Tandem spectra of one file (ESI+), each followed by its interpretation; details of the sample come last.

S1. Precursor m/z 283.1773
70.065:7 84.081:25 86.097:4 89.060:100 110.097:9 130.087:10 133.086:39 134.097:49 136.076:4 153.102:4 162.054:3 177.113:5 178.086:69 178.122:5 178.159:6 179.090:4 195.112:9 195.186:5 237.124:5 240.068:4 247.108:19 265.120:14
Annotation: Low-mass fragments fit 134.097 C9H12N+, 133.086 C6H13O3+, 130.087 C6H12NO2+, 110.097 C7H12N+, 89.060 C4H9O2+, 84.081 C5H10N+, 70.065 C4H8N+. Commonly read as 133.086 (polyethylene glycol unit), 89.060 (polyethylene glycol unit), 84.081 (lysine or pipecolate immonium), though other structures fit. Observed at 1.8 min.

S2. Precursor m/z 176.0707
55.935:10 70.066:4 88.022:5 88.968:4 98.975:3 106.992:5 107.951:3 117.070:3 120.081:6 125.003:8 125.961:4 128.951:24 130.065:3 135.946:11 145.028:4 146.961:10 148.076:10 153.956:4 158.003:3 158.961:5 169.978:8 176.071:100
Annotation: Tentative composition C10H10NO2+. This spectrum alone may not be enough to confirm it. Observed at 1.8 min.

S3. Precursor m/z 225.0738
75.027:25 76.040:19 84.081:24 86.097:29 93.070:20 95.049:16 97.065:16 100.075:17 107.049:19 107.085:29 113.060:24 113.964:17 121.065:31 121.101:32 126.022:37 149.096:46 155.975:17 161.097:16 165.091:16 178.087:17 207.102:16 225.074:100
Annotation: Low-mass fragments fit 113.060 C6H9O2+, 107.085 C8H11+, 107.049 C7H7O+, 97.065 C6H9O+, 95.049 C6H7O+, 93.070 C7H9+, 76.040 C2H6NO2+. Observed at 1.8 min.

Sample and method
Organism: Mus musculus
Acquired on: Q Exactive
Strain: C57BL/6N
Treatment: sleep deprivation
Material: serum
Extract: methanol-water (4:1)
Method: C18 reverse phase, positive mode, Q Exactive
Dataset: ONR Primary - plasma
